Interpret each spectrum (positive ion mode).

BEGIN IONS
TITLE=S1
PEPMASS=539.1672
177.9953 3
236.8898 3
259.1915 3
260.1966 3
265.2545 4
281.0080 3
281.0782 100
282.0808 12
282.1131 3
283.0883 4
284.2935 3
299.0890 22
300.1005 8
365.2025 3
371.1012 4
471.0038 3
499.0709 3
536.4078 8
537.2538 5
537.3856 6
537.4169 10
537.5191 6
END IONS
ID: Tentative composition C30H28NaO8+. It comes off at 11.4 min.

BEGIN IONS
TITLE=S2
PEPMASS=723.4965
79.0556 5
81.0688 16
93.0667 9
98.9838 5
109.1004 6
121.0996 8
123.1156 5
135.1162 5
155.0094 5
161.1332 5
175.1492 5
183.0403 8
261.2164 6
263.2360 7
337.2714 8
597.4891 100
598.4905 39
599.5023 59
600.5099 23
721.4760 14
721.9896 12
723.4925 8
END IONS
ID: Ion C41H72O8P+, likely [M+H]+ of C41H71O8P; structure open. This scan alone may not settle the call. It comes off at 11.4 min.
Candidates for C41H71O8P [M+H]+, with the chance of each: CCC=CCC=CCC=CCCCCCCCC(=O)OC(COC(=O)CCCCCCCC=CCC=CCCCCC)COP(=O)(O)OCC (0.26); something else (0.74)
Fragment ions: 81.0688 C6H9+; 98.9838 H4O4P+; 109.1004 C8H13+; 121.0996 C9H13+; 123.1156 C9H15+; 135.1162 C10H15+; 155.0094 C3H8O5P+; 183.0403 C5H12O5P+; 263.2360 C18H31O+; 337.2714 C21H37O3+; 597.4891 C39H65O4+; 599.5023 C39H67O4+; 600.5099 C39H68O4+•; 723.4925 precursor

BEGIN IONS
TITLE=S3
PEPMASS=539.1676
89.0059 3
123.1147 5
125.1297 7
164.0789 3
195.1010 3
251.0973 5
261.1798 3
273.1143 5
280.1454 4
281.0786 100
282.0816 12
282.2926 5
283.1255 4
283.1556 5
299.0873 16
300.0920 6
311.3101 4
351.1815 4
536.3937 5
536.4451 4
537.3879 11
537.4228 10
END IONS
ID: Tentative composition C30H28NaO8+. It comes off at 11.4 min.
Fragment ions: 299.0873 C15H16NaO5+

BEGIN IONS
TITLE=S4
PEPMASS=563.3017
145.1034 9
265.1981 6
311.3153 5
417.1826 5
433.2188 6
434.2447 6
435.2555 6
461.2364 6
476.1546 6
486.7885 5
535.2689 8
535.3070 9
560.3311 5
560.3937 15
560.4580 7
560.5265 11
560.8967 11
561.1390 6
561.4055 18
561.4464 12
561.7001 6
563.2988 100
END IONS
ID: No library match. No confident formula. Precursor loses CO to 535.3070, C2H4 to 535.2689. It comes off at 11.6 min.

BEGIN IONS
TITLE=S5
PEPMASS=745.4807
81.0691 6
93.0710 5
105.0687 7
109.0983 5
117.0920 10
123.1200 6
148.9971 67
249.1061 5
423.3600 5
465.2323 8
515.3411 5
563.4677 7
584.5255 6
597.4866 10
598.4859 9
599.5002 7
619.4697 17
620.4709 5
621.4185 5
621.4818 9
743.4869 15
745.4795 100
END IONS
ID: Ion C41H71NaO8P+, likely [M+Na]+ of C41H71O8P; structure open. Another ion of the same compound would help confirm this. It comes off at 11.4 min.
Fragment ions: 81.0691 C6H9+; 105.0687 C8H9+; 148.9971 C2H7NaO4P+; 465.2323 C23H39NaO6P+; 621.4185 C34H63NaO6P+; 621.4818 C39H66NaO4+; 745.4795 precursor

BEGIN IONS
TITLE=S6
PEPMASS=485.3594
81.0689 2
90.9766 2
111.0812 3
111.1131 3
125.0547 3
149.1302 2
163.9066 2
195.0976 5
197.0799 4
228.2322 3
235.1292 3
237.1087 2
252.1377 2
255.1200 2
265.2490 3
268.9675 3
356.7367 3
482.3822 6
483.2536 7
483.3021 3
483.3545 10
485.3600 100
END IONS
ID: Tentative composition C29H50NaO4+. Another ion of the same compound would help confirm this. It comes off at 11.6 min.

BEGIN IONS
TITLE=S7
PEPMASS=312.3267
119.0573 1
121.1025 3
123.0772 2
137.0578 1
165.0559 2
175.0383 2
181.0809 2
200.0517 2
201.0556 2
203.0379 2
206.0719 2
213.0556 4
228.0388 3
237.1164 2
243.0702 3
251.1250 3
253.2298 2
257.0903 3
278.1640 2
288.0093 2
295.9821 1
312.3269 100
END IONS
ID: Tentative composition C20H42NO+. This scan alone may not settle the call. It comes off at 11.4 min.

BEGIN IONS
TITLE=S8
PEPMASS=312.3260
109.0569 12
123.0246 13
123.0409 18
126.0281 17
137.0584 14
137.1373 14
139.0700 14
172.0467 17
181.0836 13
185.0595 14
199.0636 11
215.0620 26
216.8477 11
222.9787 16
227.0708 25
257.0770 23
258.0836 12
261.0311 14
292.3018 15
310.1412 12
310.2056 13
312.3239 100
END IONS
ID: Tentative composition C20H42NO+. This scan alone may not settle the call. Much of the strong signal is not assigned to this ion. It comes off at 11.4 min.

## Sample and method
Source: Citrus sinensis
Acquired on: maXis 4G
Study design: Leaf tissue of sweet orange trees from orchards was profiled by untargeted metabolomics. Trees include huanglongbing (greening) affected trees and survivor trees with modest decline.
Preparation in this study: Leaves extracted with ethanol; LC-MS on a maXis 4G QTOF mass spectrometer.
Material: leaf
Extract: ethanol
Method: maXis 4G LC-MS
Study: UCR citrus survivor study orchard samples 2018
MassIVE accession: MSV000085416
